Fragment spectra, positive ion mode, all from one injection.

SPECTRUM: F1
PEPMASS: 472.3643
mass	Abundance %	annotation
107.0474	10	C7H7O+
125.0584	26	C7H9O2+
135.0434	11	C8H7O2+
151.0988	8
153.0516	35
171.0641	100	C8H11O4+
172.0700	13
189.0730	8	C8H13O5+
190.0799	8
283.1857	25	C16H27O4+
END
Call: C26H50NO6+; most likely C26H46O6 as [M+NH4]+. No structure assigned. This scan alone may not settle the call. Confidence 0.84. RT = 8.4 min

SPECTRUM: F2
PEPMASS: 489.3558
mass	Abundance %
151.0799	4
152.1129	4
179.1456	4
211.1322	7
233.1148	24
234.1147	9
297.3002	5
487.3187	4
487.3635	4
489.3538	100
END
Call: Ion formula probably C28H50NaO5+. Another ion of the same compound would help confirm this. RT = 8.4 min

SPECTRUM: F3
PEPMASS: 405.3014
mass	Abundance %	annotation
121.0264	16	C7H5O2+
149.0228	100	C8H5O3+
151.0261	9
174.1463	9
221.1836	10
228.2017	10
247.1260	11
251.0448	20
365.1322	14
403.1805	10
END
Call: [M+H]+ of C25H40O4; a weak lead is 2-O-(6-methylheptyl) 1-O-nonyl benzene-1,2-dicarboxylate, CCCCCCCCCOC(=O)c1ccccc1C(=O)OCCCCCC(C)C or something close to it. Class: Benzene and substituted derivatives. This scan alone may not settle the call. Confidence 0.51. RT = 8.8 min

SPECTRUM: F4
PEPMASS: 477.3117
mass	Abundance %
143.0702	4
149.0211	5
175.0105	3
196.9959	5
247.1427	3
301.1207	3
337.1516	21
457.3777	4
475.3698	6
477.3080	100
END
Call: Ion formula C26H47NaO4P+; adduct and structure open. This scan alone may not settle the call. RT = 8.8 min

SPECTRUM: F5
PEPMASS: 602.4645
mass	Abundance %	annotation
101.0592	20	C5H9O2+
111.0434	20	C6H7O2+
129.0521	20	C6H9O3+
215.1249	62	C11H19O4+
327.2523	100	C19H35O4+
328.2623	34	C22H34NO+
343.1732	21
473.3083	29	C25H45O8+
585.4389	20	C33H61O8+ loss of NH3
586.4385	22
END
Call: Ion formula probably C33H64NO8+. This scan alone may not settle the call. Confidence 0.75. RT = 8.9 min

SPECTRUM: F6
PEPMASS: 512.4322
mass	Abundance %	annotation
99.0427	9	C5H7O2+
113.0572	7	C6H9O2+
129.0532	8	C6H9O3+
133.0998	18	C10H13+
175.0139	6
175.1100	15	C12H15O+
177.0886	16	C11H13O2+
193.1199	29	C12H17O2+
211.1312	100	C12H19O3+
212.1362	16
END
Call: Ion formula probably C30H58NO5+. Confidence 0.57. RT = 9.0 min

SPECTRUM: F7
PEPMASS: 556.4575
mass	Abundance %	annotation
111.0787	8	C7H11O+
177.0865	10
193.1251	13
209.1158	18	C12H17O3+
227.1250	11	C12H19O4+
521.4178	100	C32H57O5+ loss of H2O + NH3
522.4200	30
523.4254	9
539.4281	13	C32H59O6+ loss of NH3
554.4454	8
END
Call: Ion formula probably C32H62NO6+. Confidence 0.54. RT = 9.2 min.
Candidates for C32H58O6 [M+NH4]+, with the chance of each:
13,20-dioxodotriacontanedioic acid, O=C(O)CCCCCCCCCCCC(=O)CCCCCCC(=O)CCCCCCCCCCCC(=O)O (0.15)
something else (0.85)

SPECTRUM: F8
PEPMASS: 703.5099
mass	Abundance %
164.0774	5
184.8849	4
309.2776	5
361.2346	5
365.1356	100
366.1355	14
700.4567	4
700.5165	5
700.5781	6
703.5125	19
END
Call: Ion formula probably C40H72NaO8+. Another ion of the same compound would help confirm this. RT = 9.9 min

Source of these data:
Sample origin: Homo sapiens
MS platform: maXis
Study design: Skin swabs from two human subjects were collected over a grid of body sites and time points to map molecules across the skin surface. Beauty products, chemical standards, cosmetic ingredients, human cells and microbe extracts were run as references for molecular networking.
Run details: material: skin swab
Study: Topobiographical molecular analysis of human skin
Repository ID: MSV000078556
